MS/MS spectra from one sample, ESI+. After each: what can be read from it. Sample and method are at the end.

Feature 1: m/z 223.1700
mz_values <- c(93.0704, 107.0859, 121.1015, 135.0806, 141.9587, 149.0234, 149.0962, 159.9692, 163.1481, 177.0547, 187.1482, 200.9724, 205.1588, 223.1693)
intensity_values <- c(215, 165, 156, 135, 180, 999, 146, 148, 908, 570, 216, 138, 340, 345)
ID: Best ion formula, uncertain: C14H23O2+. The call may need more than this one scan. tR 2459 s.
Peaks:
- 93.0704 C7H9+
- 107.0859 C8H11+
- 121.1015 C9H13+
- 135.0806 C9H11O+ (C5H12O lost)
- 149.0962 C10H13O+ (C4H10O lost)
- 163.1481 C12H19+ (C2H4O2 lost)
- 187.1482 C14H19+ (2 H2O lost)
- 205.1588 C14H21O+ (H2O lost)
- 223.1693 C14H23O2+ (precursor)

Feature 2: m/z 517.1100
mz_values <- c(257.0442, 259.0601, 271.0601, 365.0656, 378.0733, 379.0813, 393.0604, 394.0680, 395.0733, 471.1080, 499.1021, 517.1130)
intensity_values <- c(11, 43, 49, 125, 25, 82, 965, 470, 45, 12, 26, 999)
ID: Ranked ion formulas (unconfirmed): C15H27N4O12P2+ (score 0.34, explains 97%). tR 2460 s.

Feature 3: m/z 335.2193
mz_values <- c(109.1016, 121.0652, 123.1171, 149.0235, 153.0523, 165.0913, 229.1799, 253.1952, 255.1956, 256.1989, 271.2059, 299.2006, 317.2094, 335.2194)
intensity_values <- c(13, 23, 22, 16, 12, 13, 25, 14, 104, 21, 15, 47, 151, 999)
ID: Best ion formula, uncertain: C18H32NaO4+. tR 2461 s.
Peaks:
- 109.1016 C8H13+
- 121.0652 C8H9O+
- 123.1171 C9H15+
- 153.0523 C6H10NaO3+
- 165.0913 C10H13O2+
- 229.1799 C13H25O3+
- 255.1956 C15H27O3+ (C3H5NaO lost)
- 317.2094 C18H30NaO3+ (H2O lost)
- 335.2194 C18H32NaO4+ (precursor)

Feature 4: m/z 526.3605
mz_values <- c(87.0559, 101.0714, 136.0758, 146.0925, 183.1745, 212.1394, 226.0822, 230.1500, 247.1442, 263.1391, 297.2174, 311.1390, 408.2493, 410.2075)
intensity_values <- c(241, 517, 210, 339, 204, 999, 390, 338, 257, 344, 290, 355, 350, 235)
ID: C26H48N5O6+; most likely C26H47N5O6 as [M+H]+. No structure assigned. tR 2462 s.
Ranked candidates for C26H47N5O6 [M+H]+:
- CCCCCCCCCCCC(=O)NC(CC(N)=O)C(=O)NC(CCC(N)=O)C(=O)NC(C=O)C(C)C (in silico) (0.13)
- something else (0.87)
Peaks:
- 87.0559 C3H7N2O+
- 101.0714 C4H9N2O+
- 136.0758 C8H10NO+
- 146.0925 C5H12N3O2+
- 183.1745 C12H23O+
- 212.1394 C10H18N3O2+
- 226.0822 C9H12N3O4+
- 230.1500 C10H20N3O3+
- 247.1442 C14H19N2O2+
- 263.1391 C14H19N2O3+
- 297.2174 C16H29N2O3+
- 408.2493 C21H34N3O5+

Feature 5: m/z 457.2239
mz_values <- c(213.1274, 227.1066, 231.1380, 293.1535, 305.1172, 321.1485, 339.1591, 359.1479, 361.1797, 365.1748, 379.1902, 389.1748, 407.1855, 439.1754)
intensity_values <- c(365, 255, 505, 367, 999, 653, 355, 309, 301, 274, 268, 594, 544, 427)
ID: Probably not a sample metabolite as such: calcium adduct ion, CaC17H39NO10+. tR 2463 s.

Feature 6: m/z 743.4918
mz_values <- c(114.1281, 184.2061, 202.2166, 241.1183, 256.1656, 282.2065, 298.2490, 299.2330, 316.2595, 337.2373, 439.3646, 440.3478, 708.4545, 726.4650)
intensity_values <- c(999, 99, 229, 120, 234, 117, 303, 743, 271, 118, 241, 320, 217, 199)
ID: Small ions: 114.1281 C7H16N+. tR 2464 s.

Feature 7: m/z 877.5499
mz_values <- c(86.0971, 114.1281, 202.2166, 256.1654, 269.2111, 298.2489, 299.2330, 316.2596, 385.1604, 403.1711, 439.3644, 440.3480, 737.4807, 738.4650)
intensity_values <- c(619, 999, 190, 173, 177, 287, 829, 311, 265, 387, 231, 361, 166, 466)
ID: Small ions: 114.1281 C7H16N+, 86.0971 C5H12N+. Commonly read as 86.0971 (leucine or isoleucine immonium), though other structures fit. tR 2467 s.

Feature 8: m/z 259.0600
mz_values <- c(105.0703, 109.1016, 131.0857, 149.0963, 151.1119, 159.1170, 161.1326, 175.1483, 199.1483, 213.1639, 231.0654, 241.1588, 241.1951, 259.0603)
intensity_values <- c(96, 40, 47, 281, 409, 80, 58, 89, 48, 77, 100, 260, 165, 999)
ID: Precursor loses CO to 231.0654. Small ions: 105.0703 C8H9+. tR 2469 s.

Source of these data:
Sample origin: Aspergillus nidulans
MS platform: Q Exactive
Preparation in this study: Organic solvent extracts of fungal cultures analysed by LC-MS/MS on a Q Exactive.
Extract: organic solvent extract
Genotype: rpdA knockdown
Strain: FGSC A4
Dataset: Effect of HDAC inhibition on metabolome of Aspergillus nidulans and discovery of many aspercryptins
Keywords: HDAC inhibition, natural products, Secondary Metabolites, aspercryptin, fellutamide
